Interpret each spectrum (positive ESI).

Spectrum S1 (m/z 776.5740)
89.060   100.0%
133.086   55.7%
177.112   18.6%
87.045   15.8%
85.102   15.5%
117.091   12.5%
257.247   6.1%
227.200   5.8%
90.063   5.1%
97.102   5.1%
Likely formula C38H78O14 ([M+NH4]+, ion C38H82NO14+). Likely class: Organooxygen compounds. RT = 5.5 min.
Possible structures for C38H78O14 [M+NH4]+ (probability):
CCCCCCCCCCCCOCCOCCOCCOCCOCCOCCOCCOCCOCCOCCOCCOCCOCCO: 0.30
other: 0.70

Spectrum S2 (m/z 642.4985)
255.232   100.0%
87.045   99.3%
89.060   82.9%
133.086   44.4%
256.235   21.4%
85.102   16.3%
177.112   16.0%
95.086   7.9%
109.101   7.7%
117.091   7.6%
Fragments with one fitting formula: 133.086 C6H13O3+, 117.091 C6H13O2+, 109.101 C8H13+, 95.086 C7H11+, 89.060 C4H9O2+, 87.045 C4H7O2+, 85.102 C6H13+. Commonly read as 133.086 (polyethylene glycol unit), 89.060 (polyethylene glycol unit), though other structures fit. RT = 5.7 min

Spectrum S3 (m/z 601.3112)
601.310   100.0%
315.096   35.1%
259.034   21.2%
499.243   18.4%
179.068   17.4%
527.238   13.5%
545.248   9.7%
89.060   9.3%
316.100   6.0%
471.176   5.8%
Peaks explained: 499.243 C23H41NaO8P+, 315.096 C12H21NaO6P+, 259.034 C8H13NaO6P+, 179.068 C8H12NaO3+. Likely formula C28H51O10P ([M+Na]+, ion C28H51NaO10P+). RT = 5.7 min

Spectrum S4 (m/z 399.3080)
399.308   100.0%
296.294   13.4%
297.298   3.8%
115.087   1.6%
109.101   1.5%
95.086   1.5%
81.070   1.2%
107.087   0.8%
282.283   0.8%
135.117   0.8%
Main product ions: 109.101 C8H13+, 95.086 C7H11+, 81.070 C6H9+. Best ion formula, uncertain: C21H44NaO5+. RT = 5.7 min

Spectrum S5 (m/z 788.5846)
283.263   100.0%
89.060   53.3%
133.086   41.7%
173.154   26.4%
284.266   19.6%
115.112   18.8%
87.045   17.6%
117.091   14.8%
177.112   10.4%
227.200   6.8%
Fragments with one fitting formula: 133.086 C6H13O3+, 117.091 C6H13O2+, 115.112 C7H15O+, 89.060 C4H9O2+, 87.045 C4H7O2+. Commonly read as 133.086 (polyethylene glycol unit), 89.060 (polyethylene glycol unit), though other structures fit. RT = 5.7 min

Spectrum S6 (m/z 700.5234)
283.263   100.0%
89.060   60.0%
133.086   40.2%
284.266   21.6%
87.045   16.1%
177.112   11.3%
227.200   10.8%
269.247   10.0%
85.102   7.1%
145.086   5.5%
Likely formula C35H70O12 ([M+NH4]+, ion C35H74NO12+). This scan alone may not settle the call. RT = 5.7 min.
Possible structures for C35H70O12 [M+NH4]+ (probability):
CCCCCCCCCCCCCCC(=O)OCCOCCOCCOCCOCCOCCOCCOCCOCCOCCO (in silico): 0.12
other: 0.88

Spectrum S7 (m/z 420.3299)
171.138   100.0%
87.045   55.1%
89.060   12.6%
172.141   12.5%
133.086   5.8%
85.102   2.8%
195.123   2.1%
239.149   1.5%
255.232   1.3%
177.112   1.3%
Fragments with one fitting formula: 133.086 C6H13O3+, 89.060 C4H9O2+, 87.045 C4H7O2+. RT = 5.7 min

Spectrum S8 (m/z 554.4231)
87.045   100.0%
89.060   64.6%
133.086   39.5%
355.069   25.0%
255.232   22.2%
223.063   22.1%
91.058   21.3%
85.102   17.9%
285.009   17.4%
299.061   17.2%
Likely formula C28H56O9 ([M+NH4]+, ion C28H60NO9+). RT = 5.7 min.
Possible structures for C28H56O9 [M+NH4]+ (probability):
CCCCCCCCCCCCOCCOCCOCCOCCOCCOCCOCCOC(C)=O: 0.38
other: 0.62

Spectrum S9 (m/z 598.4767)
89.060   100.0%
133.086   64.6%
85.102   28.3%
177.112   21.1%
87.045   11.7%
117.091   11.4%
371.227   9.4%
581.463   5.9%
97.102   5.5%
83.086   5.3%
Fragments with one fitting formula: 133.086 C6H13O3+, 117.091 C6H13O2+, 97.102 C7H13+, 89.060 C4H9O2+, 87.045 C4H7O2+, 85.102 C6H13+, 83.086 C6H11+. Commonly read as 133.086 (polyethylene glycol unit), 89.060 (polyethylene glycol unit), though other structures fit. RT = 5.8 min

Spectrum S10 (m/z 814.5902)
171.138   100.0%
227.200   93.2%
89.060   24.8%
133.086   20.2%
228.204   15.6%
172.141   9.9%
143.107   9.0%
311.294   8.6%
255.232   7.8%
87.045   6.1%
Likely formula C41H80O14 ([M+NH4]+, ion C41H84NO14+). RT = 5.9 min.
Possible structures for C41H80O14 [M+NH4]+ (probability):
CCCCCCCCCCCC(=O)OCCOCCOCCOCCOCCOCCOCCOCCOCCOCCOCCOC(=O)CCCCCC: 0.30
CCCCCCCCCCC(=O)OCCOCCOCCOCCOCCOCCOCCOCCOCCOCCOCCOC(=O)CCCCCCC (in silico): 0.06
other: 0.64

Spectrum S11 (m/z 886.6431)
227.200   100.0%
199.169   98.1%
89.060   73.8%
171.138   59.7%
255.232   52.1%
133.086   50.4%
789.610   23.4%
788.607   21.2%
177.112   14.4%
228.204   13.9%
Fragments with one fitting formula: 133.086 C6H13O3+, 89.060 C4H9O2+. Commonly read as 133.086 (polyethylene glycol unit), 89.060 (polyethylene glycol unit), though other structures fit. RT = 6.0 min

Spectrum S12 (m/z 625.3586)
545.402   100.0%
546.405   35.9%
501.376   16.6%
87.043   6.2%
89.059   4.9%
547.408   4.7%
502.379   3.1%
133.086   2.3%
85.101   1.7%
Peaks explained: 545.402 C28H58NaO8+, 501.376 C26H54NaO7+, 89.059 C4H9O2+, 87.043 C4H7O2+. Tentatively CCCCCCCCCCCCCCOCCOCCOCCOCCOCCOCCOCCOS(=O)(=O)O or a related isomer (C28H58O11S, [M+Na]+). Likely class: Organic sulfuric acids and derivatives. RT = 6.1 min.
Possible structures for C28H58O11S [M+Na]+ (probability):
CCCCCCCCCCCCCCOCCOCCOCCOCCOCCOCCOCCOS(=O)(=O)O: 0.68
other: 0.32

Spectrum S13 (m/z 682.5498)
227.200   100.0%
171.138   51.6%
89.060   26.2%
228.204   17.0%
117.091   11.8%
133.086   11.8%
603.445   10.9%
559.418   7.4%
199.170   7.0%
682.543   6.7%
Fragments with one fitting formula: 133.086 C6H13O3+, 117.091 C6H13O2+, 89.060 C4H9O2+. Commonly read as 89.060 (polyethylene glycol unit), though other structures fit. RT = 6.2 min

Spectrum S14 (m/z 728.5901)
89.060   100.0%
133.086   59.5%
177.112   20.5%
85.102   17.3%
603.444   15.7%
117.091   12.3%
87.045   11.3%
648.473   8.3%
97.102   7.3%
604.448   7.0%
Tentatively CCCCCCCCCCCCCCCCCCOCCOCCOCCOCCOCCOCCOCCOCCOCCOCCO or a related isomer (C38H78O11, [M+NH4]+). Likely class: Organooxygen compounds. RT = 6.3 min.
Possible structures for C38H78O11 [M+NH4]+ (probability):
CCCCCCCCCCCCCCCCCCOCCOCCOCCOCCOCCOCCOCCOCCOCCOCCO: 0.52
other: 0.48

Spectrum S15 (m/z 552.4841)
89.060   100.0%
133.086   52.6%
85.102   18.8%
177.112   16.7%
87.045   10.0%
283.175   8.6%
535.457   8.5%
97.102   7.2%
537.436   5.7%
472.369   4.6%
Likely CCCCCCCCCCCCCCCCCCOCCOCCOCCOCCOCCOCCO or a close isomer (C30H62O7, [M+NH4]+). RT = 6.3 min.
Possible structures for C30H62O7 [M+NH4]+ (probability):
CCCCCCCCCCCCCCCCCCOCCOCCOCCOCCOCCOCCO: 0.71
other: 0.29

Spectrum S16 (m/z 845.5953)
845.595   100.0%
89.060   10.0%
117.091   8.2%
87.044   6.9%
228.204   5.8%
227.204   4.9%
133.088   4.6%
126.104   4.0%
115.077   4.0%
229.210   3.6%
Fragments with one fitting formula: 117.091 C6H13O2+, 89.060 C4H9O2+, 87.044 C4H7O2+. Commonly read as 89.060 (polyethylene glycol unit), though other structures fit. RT = 6.5 min

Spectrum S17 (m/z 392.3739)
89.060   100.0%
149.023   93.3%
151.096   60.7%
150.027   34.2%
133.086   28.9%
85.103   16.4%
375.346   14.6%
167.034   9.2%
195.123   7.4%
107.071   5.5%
Main product ions: 375.346 C22H47O4+, 151.096 C6H15O4+. Best ion formula, uncertain: C22H50NO4+. RT = 6.5 min.
Possible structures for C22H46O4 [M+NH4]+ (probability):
2-[2-(2-hexadecoxyethoxy)ethoxy]ethanol, CCCCCCCCCCCCCCCCOCCOCCOCCO: 0.23
other: 0.77

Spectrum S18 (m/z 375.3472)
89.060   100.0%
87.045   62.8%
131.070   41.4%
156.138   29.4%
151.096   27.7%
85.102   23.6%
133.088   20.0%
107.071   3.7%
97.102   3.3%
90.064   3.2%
Tentatively 2-[2-(2-hexadecoxyethoxy)ethoxy]ethanol, CCCCCCCCCCCCCCCCOCCOCCOCCO or a related isomer (C22H46O4, [M+H]+). Likely class: Organooxygen compounds. RT = 6.5 min.
Possible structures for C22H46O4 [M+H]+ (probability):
2-[2-(2-hexadecoxyethoxy)ethoxy]ethanol, CCCCCCCCCCCCCCCCOCCOCCOCCO: 0.68
other: 0.32

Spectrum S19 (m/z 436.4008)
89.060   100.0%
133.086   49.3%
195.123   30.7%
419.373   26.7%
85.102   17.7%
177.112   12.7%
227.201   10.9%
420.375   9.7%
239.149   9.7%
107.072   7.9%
Assigned ions: 419.373 C24H51O5+, 227.201 C14H27O2+, 195.123 C8H19O5+, 85.102 C6H13+. Likely 2-[2-[2-(2-hexadecoxyethoxy)ethoxy]ethoxy]ethanol, CCCCCCCCCCCCCCCCOCCOCCOCCOCCO or a close isomer (C24H50O5, [M+NH4]+). RT = 6.5 min.
Possible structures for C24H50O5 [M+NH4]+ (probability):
2-[2-[2-(2-hexadecoxyethoxy)ethoxy]ethoxy]ethanol, CCCCCCCCCCCCCCCCOCCOCCOCCOCCO: 0.71
other: 0.29

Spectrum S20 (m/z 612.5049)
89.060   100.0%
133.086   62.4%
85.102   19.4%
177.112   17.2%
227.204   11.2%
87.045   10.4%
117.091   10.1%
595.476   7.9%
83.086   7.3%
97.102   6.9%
Tentatively CCCCCCCCCCCCCCCCOCCOCCOCCOCCOCCOCCOCCOCCO or a related isomer (C32H66O9, [M+NH4]+). Likely class: Organooxygen compounds. RT = 6.6 min.
Possible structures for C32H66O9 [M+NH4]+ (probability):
CCCCCCCCCCCCCCCCOCCOCCOCCOCCOCCOCCOCCOCCO: 0.33
other: 0.67

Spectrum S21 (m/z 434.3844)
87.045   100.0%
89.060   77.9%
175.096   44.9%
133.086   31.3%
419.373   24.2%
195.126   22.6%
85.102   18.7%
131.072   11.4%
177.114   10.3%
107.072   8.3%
Likely formula C24H48O5 ([M+NH4]+, ion C24H52NO5+). RT = 6.7 min.
Possible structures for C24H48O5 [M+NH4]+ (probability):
2-[2-(2-hexadecoxyethoxy)ethoxy]ethyl acetate, CCCCCCCCCCCCCCCCOCCOCCOCCOC(C)=O: 0.41
other: 0.59

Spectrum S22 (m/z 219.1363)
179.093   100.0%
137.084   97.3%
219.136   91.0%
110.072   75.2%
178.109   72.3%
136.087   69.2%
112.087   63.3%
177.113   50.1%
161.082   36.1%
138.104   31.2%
Ion formula C10H15N6+; adduct and structure open. RT = 6.9 min

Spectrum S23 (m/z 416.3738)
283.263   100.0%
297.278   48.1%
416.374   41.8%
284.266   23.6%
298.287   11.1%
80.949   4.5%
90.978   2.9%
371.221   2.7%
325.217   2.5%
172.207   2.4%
Best ion formula, uncertain: C24H50NO4+. RT = 7.5 min

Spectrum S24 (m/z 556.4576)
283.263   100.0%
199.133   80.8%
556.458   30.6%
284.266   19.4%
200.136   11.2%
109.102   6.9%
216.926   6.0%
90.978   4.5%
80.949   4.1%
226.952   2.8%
Ranked ion formulas (unconfirmed): C32H62NO6+ (48% of fragment height). Fragments with one fitting formula: 109.102 C8H13+. RT = 7.7 min

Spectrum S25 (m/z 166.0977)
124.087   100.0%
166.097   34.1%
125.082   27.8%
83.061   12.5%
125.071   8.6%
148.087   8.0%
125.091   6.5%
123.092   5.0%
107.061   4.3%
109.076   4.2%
Likely formula C8H11N3O ([M+H]+, ion C8H12N3O+). RT = 7.7 min.
Possible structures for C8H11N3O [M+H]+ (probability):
N-(2,5-dimethylpyrimidin-4-yl)acetamide, CC(=O)Nc1nc(C)ncc1C (in silico): 0.09
CC(=O)Nc1cnc(C)nc1C (in silico): 0.04
CC(=O)Nc1nc(C)cnc1C (in silico): 0.04
other: 0.83

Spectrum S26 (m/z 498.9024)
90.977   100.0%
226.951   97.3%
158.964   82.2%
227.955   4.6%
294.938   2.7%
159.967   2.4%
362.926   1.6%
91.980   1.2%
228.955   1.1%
Reads as salt cluster ion (C7H3O10F6Na6+). RT = 7.8 min

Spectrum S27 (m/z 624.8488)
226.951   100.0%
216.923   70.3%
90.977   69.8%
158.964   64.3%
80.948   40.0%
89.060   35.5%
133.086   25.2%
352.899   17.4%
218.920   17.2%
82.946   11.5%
Reads as inorganic or metal-containing ion. RT = 7.8 min

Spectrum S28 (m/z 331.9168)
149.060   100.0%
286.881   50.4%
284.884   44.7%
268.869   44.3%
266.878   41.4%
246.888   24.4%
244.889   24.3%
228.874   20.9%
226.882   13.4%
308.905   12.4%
Reads as inorganic or metal-containing ion. RT = 7.9 min

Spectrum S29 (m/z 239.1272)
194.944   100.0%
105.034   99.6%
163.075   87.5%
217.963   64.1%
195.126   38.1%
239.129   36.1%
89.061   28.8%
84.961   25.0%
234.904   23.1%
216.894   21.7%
No confident match or formula. RT = 8.2 min

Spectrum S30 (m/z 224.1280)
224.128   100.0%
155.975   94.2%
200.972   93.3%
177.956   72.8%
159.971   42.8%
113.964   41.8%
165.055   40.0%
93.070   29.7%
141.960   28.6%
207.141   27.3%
Best ion formula, uncertain: C12H18NO3+. This spectrum alone may not be enough to confirm it. Much of the strong signal is not assigned to this ion. RT = 8.9 min

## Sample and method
Source: Homo sapiens
MS platform: Q Exactive
Sample metadata: material: skin swab
Title: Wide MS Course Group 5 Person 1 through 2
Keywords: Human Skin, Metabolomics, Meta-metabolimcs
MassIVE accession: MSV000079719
